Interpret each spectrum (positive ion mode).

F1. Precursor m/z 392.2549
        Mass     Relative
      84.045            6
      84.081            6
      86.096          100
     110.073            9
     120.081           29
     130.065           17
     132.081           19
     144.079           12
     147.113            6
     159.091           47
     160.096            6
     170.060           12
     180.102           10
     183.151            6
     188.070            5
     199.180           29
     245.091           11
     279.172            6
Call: C21H34N3O4+; most likely C21H33N3O4 as [M+H]+. No structure assigned. A better scan would help confirm this. Confidence 0.79. Eluted at 252 s.
Fragment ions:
- 199.180 = C11H23N2O+
- 188.070 = C11H10NO2+
- 180.102 = C10H14NO2+
- 170.060 = C11H8NO+
- 159.091 = C10H11N2+
- 147.113 = C6H15N2O2+
- 132.081 = C9H10N+
- 130.065 = C9H8N+
- 86.096 = C5H12N+
- 84.081 = C5H10N+
- 84.045 = C4H6NO+

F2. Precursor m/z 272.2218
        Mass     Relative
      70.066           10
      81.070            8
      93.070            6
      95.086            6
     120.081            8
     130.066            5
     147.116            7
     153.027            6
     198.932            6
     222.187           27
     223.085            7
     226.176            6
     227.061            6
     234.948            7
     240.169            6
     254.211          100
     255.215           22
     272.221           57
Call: Tentatively COC(=O)CCCCCCCC1CCC(O)C(C)N1 (C15H29NO3, [M+H]+). Confidence 0.51. Eluted at 253 s.
Fragment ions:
- 272.221 = C15H30NO3+ (precursor)
- 254.211 = C15H28NO2+ (loss of H2O)
- 147.116 = C11H15+
- 95.086 = C7H11+
- 93.070 = C7H9+
- 81.070 = C6H9+
- 70.066 = C4H8N+
Ranked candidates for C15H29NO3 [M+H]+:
- COC(=O)CCCCCCCC1CCC(O)C(C)N1 0.51
- not listed 0.49

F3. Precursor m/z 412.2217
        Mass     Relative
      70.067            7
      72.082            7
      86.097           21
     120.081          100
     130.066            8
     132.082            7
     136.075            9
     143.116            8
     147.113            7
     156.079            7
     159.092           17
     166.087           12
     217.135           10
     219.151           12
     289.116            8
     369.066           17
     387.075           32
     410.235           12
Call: C23H30N3O4+; most likely C23H29N3O4 as [M+H]+. No structure assigned. Confidence 0.74. Eluted at 256 s.
Fragment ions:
- 166.087 = C9H12NO2+
- 159.092 = C10H11N2+
- 147.113 = C6H15N2O2+
- 136.075 = C8H10NO+
- 130.066 = C9H8N+
Ranked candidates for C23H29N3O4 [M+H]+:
- Val-Phe-Phe, CC(C)C(N)C(=O)NC(Cc1ccccc1)C(=O)NC(Cc1ccccc1)C(=O)O 0.44
- Phe-Val-Phe, CC(C)C(NC(=O)C(N)Cc1ccccc1)C(=O)NC(Cc1ccccc1)C(=O)O 0.03
- not listed 0.53

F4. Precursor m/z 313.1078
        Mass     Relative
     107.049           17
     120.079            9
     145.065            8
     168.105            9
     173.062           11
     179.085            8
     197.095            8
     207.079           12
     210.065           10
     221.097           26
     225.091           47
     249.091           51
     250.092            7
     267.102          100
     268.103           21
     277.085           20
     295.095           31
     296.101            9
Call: C18H17O5+; most likely C18H16O5 as [M+H]+. No structure assigned. Confidence 0.88. Eluted at 258 s.
Fragment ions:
- 277.085 = C18H13O3+ (loss of 2 H2O)
- 267.102 = C17H15O3+ (loss of CH2O2)
- 249.091 = C17H13O2+ (loss of CH2O2 + H2O)
- 225.091 = C15H13O2+ (loss of C3H4O3)
- 197.095 = C14H13O+
- 179.085 = C14H11+
- 145.065 = C10H9O+
- 107.049 = C7H7O+

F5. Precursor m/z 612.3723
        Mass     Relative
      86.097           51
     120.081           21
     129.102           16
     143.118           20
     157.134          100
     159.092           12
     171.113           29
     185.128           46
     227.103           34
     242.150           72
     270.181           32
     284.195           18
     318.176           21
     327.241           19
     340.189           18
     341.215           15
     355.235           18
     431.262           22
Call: By mass alone: 171.113 C8H15N2O2+, 159.092 C10H11N2+, 157.134 C8H17N2O+, 143.118 C7H15N2O+, 129.102 C6H13N2O+, 86.097 C5H12N+. Often a marker: 86.097 (leucine or isoleucine immonium); isomers are possible. No formula scored well. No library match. Eluted at 265 s.

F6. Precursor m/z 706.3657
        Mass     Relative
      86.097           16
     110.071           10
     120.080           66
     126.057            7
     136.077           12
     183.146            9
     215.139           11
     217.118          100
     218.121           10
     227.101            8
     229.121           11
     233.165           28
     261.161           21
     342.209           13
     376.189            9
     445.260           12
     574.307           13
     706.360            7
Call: By mass alone: 110.071 C5H8N3+, 86.097 C5H12N+. Often a marker: 86.097 (leucine or isoleucine immonium); isomers are possible. No formula scored well. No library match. Eluted at 270 s.

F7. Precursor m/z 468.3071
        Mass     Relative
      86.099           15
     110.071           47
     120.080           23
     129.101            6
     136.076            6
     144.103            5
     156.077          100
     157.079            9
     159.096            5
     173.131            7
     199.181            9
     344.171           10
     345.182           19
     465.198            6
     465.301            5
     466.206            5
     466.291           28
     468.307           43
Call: Ion formula probably C24H42N3O6+. Class: Carboxylic acids and derivatives. Confidence 0.78. Eluted at 271 s.
Fragment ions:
- 468.307 = C24H42N3O6+ (precursor)
- 199.181 = C11H23N2O+
- 156.077 = C6H10N3O2+
- 144.103 = C7H14NO2+
- 136.076 = C8H10NO+
- 129.101 = C6H13N2O+
- 110.071 = C5H8N3+

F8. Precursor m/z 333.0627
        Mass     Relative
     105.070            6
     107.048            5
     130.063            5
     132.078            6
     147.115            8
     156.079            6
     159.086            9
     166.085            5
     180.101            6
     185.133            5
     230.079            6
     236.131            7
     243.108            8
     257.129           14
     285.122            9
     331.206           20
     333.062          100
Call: Ion formula C12H14N4NaO4S+; adduct and structure open. Another ion of the same compound would help confirm this. Eluted at 272 s.

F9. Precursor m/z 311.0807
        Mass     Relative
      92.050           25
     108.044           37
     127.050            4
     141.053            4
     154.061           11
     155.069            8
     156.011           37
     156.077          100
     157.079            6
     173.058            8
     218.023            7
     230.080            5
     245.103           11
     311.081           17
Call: [M+H]+ of C12H14N4O4S, probably Sulfadimethoxine, COc1cc(NS(=O)(=O)c2ccc(N)cc2)nc(OC)n1. Class: Benzene and substituted derivatives. Confidence 0.79. Eluted at 273 s.
Fragment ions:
- 311.081 = C12H15N4O4S+ (precursor)
- 245.103 = C12H13N4O2+ (loss of H2O2S)
- 218.023 = C6H8N3O4S+ from *S(=O)(=O)Nc1cc(OC)nc(OC)n1
- 156.077 = C6H10N3O2+ from *Nc1cc(OC)nc(OC)n1
- 156.011 = C6H6NO2S+ from *S(=O)(=O)c1ccc(N)cc1
- 154.061 = C6H8N3O2+ from *Nc1cc(OC)nc(OC)n1
- 108.044 = C6H6NO+
- 92.050 = C6H6N+ from *c1ccc(N)cc1
Ranked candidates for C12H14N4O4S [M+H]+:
- Sulfadimethoxine, COc1cc(NS(=O)(=O)c2ccc(N)cc2)nc(OC)n1 0.79
- sulphamoprine, COc1cc(OC)nc(NS(=O)(=O)c2ccc(N)cc2)n1 0.09
- Sulfadoxine, COc1ncnc(NS(=O)(=O)c2ccc(N)cc2)c1OC 0.05
- not listed 0.07

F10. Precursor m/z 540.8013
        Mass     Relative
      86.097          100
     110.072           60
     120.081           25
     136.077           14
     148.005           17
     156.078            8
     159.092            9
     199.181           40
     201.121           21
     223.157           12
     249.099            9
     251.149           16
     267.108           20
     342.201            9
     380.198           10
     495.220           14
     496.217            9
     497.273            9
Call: No formula scored well. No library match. Eluted at 277 s.

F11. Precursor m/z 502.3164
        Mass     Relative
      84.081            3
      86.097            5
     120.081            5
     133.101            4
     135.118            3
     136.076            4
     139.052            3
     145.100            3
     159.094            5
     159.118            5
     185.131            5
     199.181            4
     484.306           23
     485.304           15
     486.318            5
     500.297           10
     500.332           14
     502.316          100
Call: Ion formula probably C29H44NO6+. Eluted at 277 s.

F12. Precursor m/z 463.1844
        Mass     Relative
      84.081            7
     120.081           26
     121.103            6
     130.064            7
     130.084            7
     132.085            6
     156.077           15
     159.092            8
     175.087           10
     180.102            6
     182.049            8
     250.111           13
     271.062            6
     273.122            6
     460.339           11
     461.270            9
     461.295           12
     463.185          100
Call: Ion formula probably C24H28N2NaO6+. A better scan would help confirm this. Eluted at 279 s.

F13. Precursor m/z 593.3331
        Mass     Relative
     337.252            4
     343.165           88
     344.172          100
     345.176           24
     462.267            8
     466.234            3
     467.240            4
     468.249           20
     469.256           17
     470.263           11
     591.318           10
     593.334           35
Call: C33H45N4O6+; most likely C33H44N4O6 as [M+H]+. No structure assigned. Confidence 0.88. Eluted at 282 s.
Fragment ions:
- 593.334 = C33H45N4O6+ (precursor)
- 469.256 = C26H35N3O5+•
- 468.249 = C26H34N3O5+
- 344.172 = C19H24N2O4+•
- 343.165 = C19H23N2O4+
Ranked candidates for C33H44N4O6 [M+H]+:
- CCC1=C(C)C(=O)NC1CC1=NC(=Cc2[nH]c(CC3NC(=O)C(CC)C3C)c(C)c2CCC(=O)O)C(CCC(=O)O)=C1C (in silico) 0.12
- CCC=C(C)C(Cc1[nH]c(C=C2N=C(CC3NC(=O)C(C)=C3CC)C(C)=C2CCC(=O)O)c(CCC(=O)O)c1C)NC=O 0.04
- not listed 0.84

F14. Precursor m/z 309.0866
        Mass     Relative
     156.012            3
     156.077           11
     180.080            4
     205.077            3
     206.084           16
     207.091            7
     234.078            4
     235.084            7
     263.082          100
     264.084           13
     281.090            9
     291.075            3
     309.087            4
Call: [M+H]+ of C17H12N2O4, probably Flazin, O=C(O)c1cc2c([nH]c3ccccc32)c(-c2ccc(CO)o2)n1. Confidence 0.81. Eluted at 282 s.
Fragment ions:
- 309.087 = C17H13N2O4+ (precursor)
- 263.082 = C16H11N2O2+ (loss of CH2O2)
- 207.091 = C14H11N2+
- 206.084 = C14H10N2+•
Ranked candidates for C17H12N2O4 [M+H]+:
- Flazin, O=C(O)c1cc2c([nH]c3ccccc32)c(-c2ccc(CO)o2)n1 0.81
- not listed 0.19

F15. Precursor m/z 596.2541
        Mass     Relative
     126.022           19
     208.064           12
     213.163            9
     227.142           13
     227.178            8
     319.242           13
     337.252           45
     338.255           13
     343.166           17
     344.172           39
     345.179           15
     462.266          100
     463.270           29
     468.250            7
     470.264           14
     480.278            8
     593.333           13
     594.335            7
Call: Tentatively 3-Sulfocholyltaurine, CC(CCC(=O)NCCS(=O)(=O)O)C1CCC2C3C(O)CC4CC(OS(=O)(=O)O)CCC4(C)C3CC(O)C12C or a related isomer (C26H45NO10S2, [M+H]+). Class: Steroids and steroid derivatives. Confidence 0.52. Eluted at 286 s.
Fragment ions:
- 344.172 = C17H30NO2S2+
- 337.252 = C24H33O+
- 319.242 = C24H31+
- 227.178 = C17H23+
- 227.142 = C16H19O+
- 213.163 = C16H21+
- 208.064 = C7H14NO4S+
- 126.022 = C2H8NO3S+
Ranked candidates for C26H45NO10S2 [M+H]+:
- 3-Sulfocholyltaurine, CC(CCC(=O)NCCS(=O)(=O)O)C1CCC2C3C(O)CC4CC(OS(=O)(=O)O)CCC4(C)C3CC(O)C12C 0.40
- CC(CCC(=O)NCCS(=O)(=O)O)C1CCC2C3C(OS(=O)(=O)O)CC4CC(O)CCC4(C)C3CC(O)C12C 0.13
- CC(CCC(=O)NCCS(=O)(=O)O)C1CCC2C3C(OS(=O)(=O)O)C(O)C4CC(O)CCC4(C)C3CCC12C 0.06
- not listed 0.41

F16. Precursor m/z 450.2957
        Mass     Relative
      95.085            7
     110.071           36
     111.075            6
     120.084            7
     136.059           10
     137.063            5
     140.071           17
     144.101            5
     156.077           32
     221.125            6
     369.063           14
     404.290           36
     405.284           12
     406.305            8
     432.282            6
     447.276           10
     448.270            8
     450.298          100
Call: C24H40N3O5+; most likely C24H39N3O5 as [M+H]+. No structure assigned. Class: Carboxylic acids and derivatives. Confidence 0.76. Eluted at 287 s.
Fragment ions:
- 450.298 = C24H40N3O5+ (precursor)
- 404.290 = C23H38N3O3+ (loss of CH2O2)
- 156.077 = C6H10N3O2+
- 144.101 = C7H14NO2+
- 140.071 = C7H10NO2+
- 110.071 = C5H8N3+
- 95.085 = C7H11+

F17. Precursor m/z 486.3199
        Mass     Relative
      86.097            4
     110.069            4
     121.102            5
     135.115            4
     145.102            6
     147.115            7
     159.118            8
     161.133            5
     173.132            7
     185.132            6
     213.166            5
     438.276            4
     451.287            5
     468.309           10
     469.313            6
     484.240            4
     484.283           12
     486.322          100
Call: Ion formula C29H44NO5+; adduct and structure open. A better scan would help confirm this. Eluted at 291 s.

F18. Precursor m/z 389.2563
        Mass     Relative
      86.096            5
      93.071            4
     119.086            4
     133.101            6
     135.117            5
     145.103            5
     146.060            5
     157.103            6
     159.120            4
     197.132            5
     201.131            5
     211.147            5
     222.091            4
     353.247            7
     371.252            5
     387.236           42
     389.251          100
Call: By mass alone: 135.117 C10H15+, 133.101 C10H13+. No formula scored well. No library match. Eluted at 292 s.

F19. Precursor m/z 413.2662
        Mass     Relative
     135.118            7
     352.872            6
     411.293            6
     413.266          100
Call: Ion formula C24H38NaO4+; adduct and structure open. A better scan would help confirm this. Eluted at 308 s.

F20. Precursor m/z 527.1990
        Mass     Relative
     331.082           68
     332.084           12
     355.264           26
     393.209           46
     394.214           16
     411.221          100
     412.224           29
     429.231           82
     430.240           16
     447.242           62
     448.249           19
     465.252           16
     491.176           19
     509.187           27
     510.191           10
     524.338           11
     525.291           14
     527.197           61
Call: Precursor loses H2O to 509.187, SO3 to 447.242. Formula candidates: C23H35N4O6S2+, score 0.10. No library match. Eluted at 312 s.

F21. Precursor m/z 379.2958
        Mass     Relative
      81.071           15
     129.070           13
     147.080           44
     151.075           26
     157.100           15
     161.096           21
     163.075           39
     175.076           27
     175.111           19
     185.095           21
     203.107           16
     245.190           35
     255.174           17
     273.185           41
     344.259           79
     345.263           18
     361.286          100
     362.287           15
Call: C22H39N2O3+; most likely C22H38N2O3 as [M+H]+. No structure assigned. Confidence 0.77. Eluted at 321 s.
Fragment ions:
- 361.286 = C22H37N2O2+ (loss of H2O)
- 344.259 = C22H34NO2+ (loss of H2O + NH3)
- 245.190 = C17H25O+
- 203.107 = C13H15O2+
- 175.111 = C12H15O+
- 175.076 = C11H11O2+
- 163.075 = C10H11O2+
- 161.096 = C11H13O+
- 151.075 = C9H11O2+
- 147.080 = C10H11O+
- 129.070 = C10H9+

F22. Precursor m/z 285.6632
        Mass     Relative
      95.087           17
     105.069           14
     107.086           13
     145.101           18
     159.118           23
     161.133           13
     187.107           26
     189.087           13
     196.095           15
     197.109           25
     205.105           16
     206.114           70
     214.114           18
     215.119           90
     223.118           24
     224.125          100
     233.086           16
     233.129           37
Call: No formula scored well. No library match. Eluted at 328 s.

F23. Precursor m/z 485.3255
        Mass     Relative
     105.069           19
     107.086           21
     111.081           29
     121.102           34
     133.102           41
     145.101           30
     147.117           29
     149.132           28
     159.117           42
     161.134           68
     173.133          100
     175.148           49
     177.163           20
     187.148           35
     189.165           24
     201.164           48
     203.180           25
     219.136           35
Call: C30H45O5+; most likely C30H44O5 as [M+H]+. No structure assigned. Confidence 0.82. Eluted at 329 s.
Fragment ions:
- 203.180 = C15H23+
- 201.164 = C15H21+
- 187.148 = C14H19+
- 177.163 = C13H21+
- 175.148 = C13H19+
- 173.133 = C13H17+
- 159.117 = C12H15+
- 149.132 = C11H17+
- 147.117 = C11H15+
- 145.101 = C11H13+
- 133.102 = C10H13+
- 121.102 = C9H13+
- 111.081 = C7H11O+
- 107.086 = C8H11+
- 105.069 = C8H9+

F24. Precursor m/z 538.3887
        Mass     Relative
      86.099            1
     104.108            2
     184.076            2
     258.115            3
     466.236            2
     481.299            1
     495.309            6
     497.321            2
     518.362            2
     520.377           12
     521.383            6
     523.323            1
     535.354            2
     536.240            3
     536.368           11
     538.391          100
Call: Ion formula probably C34H52NO4+. A better scan would help confirm this. Eluted at 334 s.

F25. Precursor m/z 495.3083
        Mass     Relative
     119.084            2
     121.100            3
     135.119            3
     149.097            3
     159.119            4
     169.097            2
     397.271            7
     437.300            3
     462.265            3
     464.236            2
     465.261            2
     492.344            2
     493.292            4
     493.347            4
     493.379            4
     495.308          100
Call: Ion formula probably C29H44NaO5+. Another ion of the same compound would help confirm this. Eluted at 339 s.

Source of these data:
Organism: Mus musculus
Instrument: maXis
Preparation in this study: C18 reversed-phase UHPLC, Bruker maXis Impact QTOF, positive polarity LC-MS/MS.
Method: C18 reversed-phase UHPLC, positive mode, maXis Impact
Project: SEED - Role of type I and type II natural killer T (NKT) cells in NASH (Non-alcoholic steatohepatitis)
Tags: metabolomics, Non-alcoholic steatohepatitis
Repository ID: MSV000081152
